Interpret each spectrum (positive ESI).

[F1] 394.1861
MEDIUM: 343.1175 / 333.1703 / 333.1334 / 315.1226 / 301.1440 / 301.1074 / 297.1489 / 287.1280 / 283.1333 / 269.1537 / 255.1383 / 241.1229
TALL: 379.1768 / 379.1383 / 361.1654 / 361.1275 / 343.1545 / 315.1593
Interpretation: Tentative composition C20H28NO7+. Observed at 336 s.
Annotated peaks: 241.1229 C16H17O2+; 255.1383 C17H19O2+; 269.1537 C18H21O2+; 283.1333 C18H19O3+; 287.1280 C17H19O4+; 297.1489 C19H21O3+; 301.1074 C17H17O5+; 301.1440 C18H21O4+; 315.1226 C18H19O5+; 315.1593 C19H23O4+; 333.1334 C18H21O6+; 333.1703 C19H25O5+

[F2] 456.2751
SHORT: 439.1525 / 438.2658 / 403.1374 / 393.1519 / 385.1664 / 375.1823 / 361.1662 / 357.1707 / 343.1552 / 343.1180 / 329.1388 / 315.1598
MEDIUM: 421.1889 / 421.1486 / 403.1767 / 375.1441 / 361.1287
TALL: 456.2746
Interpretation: Tentative composition C27H38NO5+. Observed at 335 s.

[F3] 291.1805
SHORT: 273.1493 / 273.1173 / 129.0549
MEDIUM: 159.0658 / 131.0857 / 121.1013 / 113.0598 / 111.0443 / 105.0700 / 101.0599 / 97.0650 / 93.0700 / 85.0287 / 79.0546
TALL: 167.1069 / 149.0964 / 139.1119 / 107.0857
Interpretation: Likely formula C14H26O6 ([M+H]+, ion C14H27O6+). Observed at 334 s.
Annotated peaks: 79.0546 C6H7+; 85.0287 C4H5O2+; 93.0700 C7H9+; 97.0650 C6H9O+; 101.0599 C5H9O2+; 105.0700 C8H9+; 107.0857 C8H11+; 111.0443 C6H7O2+; 113.0598 C6H9O2+; 121.1013 C9H13+; 129.0549 C6H9O3+; 131.0857 C10H11+; 139.1119 C9H15O+; 149.0964 C10H13O+; 159.0658 C7H11O4+

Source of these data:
Source given for the study: Ocean Environmental Samples
Instrument: Q Exactive
Method: Q Exactive
Project: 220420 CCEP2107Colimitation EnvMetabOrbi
